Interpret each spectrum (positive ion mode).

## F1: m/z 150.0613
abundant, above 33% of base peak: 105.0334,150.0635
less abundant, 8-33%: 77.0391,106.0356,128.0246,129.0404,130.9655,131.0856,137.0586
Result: Unknown. Elutes at 2.8 min.

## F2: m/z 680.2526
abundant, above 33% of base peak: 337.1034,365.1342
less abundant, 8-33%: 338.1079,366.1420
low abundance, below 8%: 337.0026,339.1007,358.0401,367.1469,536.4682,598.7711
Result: Ranked ion formulas (unconfirmed): C25H47NO18P+ (score 0.24, explains 84%); C30H43NNaO15+ (score 0.09, explains 81%). Elutes at 2.8 min.

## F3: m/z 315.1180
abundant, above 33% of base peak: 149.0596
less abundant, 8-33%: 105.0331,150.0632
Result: Ranked ion formulas (unconfirmed): C13H19N2O7+ (score 0.34, explains 87%). Elutes at 3.2 min.

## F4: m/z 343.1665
abundant, above 33% of base peak: 163.0755 [C10H11O2+]
less abundant, 8-33%: 105.0316,164.0810
low abundance, below 8%: 149.0651
Result: Ion C19H23N2O4+, likely [M+H]+ of C19H22N2O4; structure open. This scan alone may not settle the call. Elutes at 3.4 min.

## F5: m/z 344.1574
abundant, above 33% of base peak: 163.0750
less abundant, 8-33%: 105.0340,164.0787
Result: [M+H]+ of C20H22O5; best candidate, uncertain: Di(propylene glycol) dibenzoate, CC(COCC(C)OC(=O)c1ccccc1)OC(=O)c1ccccc1. Likely class: Benzene and substituted derivatives. The selected precursor is its M+1 isotope peak. Elutes at 3.9 min.

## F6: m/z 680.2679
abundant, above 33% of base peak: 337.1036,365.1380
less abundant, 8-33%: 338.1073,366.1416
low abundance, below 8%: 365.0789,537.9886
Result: No confident match or formula. Elutes at 4.0 min.

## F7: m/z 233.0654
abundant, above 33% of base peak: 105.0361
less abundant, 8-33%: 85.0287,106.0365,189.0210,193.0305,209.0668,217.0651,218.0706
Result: Small ions: 85.0287 C4H5O2+. Ranked ion formulas (unconfirmed): C10H17O2S2+ (score 0.19, explains 51%). Elutes at 4.0 min.

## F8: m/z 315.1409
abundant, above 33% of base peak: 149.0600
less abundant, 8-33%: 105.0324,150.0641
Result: No confident match or formula. Elutes at 4.1 min.

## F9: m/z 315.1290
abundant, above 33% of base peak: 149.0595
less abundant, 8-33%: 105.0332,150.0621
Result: Ranked ion formulas (unconfirmed): C11H23O10+ (score 0.23, explains 67%). Elutes at 4.2 min.

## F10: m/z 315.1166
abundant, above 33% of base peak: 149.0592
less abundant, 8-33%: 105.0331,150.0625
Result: Ranked ion formulas (unconfirmed): C11H20N2NaO7+ (score 0.23, explains 85%). Elutes at 5.1 min.

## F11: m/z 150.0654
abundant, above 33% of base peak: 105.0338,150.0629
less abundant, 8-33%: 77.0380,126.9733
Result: Ion formula probably C7H8N3O+. This scan alone may not settle the call. Elutes at 5.3 min.

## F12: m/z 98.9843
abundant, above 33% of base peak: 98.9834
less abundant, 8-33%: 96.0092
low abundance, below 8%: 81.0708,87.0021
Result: Ion formula probably H4O4P+. May be an in-source fragment. Elutes at 5.7 min.

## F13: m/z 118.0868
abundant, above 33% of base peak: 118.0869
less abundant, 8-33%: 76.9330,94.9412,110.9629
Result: Ion formula probably C5H12NO2+. May be an in-source fragment. Elutes at 7.0 min.

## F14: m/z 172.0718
abundant, above 33% of base peak: 130.0600 [C4H8N3O2+ loss of C2H2O],172.0715 [precursor]
less abundant, 8-33%: 131.0696
low abundance, below 8%: 113.0531,129.1418
Result: Ion C6H10N3O3+, likely [M+H]+ of C6H9N3O3; structure open. This scan alone may not settle the call. Elutes at 7.7 min.

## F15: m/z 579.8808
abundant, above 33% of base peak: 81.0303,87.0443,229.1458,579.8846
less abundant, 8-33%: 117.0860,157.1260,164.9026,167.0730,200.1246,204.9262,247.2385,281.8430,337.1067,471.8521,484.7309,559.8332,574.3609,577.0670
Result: Small ions: 87.0443 C4H7O2+. Elutes at 7.9 min.

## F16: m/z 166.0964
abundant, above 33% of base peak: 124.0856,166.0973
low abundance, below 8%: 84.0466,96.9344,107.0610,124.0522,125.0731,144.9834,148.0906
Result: Ion formula probably C8H12N3O+. This scan alone may not settle the call. Elutes at 8.1 min.

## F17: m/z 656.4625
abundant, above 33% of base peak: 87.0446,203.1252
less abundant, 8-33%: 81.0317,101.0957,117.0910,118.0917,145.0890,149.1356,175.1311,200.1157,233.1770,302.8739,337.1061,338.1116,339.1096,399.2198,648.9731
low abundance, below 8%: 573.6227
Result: Small ions: 117.0910 C6H13O2+, 87.0446 C4H7O2+. Elutes at 8.3 min.

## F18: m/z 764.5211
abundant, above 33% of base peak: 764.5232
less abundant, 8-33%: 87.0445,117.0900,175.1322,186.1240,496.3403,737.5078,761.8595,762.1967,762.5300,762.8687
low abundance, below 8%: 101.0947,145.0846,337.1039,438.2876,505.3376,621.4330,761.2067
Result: Ion formula probably C43H75NO8P+. This scan alone may not settle the call. Elutes at 9.0 min.

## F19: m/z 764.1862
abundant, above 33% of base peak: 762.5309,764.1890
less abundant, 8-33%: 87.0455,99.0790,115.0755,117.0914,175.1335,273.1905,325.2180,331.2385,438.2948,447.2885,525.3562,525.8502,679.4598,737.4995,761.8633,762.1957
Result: Small ions: 117.0914 C6H13O2+, 115.0755 C6H11O2+. Elutes at 9.0 min.

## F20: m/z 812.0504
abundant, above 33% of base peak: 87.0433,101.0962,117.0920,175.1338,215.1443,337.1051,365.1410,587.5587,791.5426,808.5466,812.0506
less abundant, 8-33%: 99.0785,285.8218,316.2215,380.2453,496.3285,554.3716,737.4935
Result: Small ions: 101.0962 C6H13O+, 87.0433 C4H7O2+. Elutes at 9.0 min.

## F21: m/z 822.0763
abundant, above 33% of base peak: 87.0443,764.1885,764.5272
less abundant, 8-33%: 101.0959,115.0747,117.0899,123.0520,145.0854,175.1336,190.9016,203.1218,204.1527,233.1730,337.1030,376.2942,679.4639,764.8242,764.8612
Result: Small ions: 87.0443 C4H7O2+. Elutes at 9.2 min.

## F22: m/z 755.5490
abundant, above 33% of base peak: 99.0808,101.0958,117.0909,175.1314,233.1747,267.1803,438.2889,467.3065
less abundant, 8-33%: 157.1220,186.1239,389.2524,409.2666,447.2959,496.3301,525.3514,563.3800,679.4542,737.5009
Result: Small ions: 99.0808 C6H11O+. Elutes at 9.2 min.

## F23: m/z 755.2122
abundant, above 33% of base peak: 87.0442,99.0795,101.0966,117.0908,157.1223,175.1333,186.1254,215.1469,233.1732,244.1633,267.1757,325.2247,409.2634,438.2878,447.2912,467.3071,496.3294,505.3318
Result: Small ions: 157.1223 C9H17O2+, 101.0966 C6H13O+, 87.0442 C4H7O2+. Elutes at 9.2 min.

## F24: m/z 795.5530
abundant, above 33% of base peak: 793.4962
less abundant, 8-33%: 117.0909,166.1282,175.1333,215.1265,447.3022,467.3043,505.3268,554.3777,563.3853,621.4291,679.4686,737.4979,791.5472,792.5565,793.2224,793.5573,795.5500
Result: Small ions: 117.0909 C6H13O2+. Elutes at 10.3 min.

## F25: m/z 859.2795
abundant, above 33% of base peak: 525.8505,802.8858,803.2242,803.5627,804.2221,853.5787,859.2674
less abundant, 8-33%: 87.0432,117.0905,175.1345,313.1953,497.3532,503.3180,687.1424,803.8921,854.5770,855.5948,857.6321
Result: Small ions: 87.0432 C4H7O2+. Elutes at 10.3 min.

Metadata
Instrument: maXis
Study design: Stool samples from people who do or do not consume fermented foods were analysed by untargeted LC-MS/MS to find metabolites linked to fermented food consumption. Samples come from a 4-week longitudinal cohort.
Sample: run type: blank
Title: Danone fermentation study
Repository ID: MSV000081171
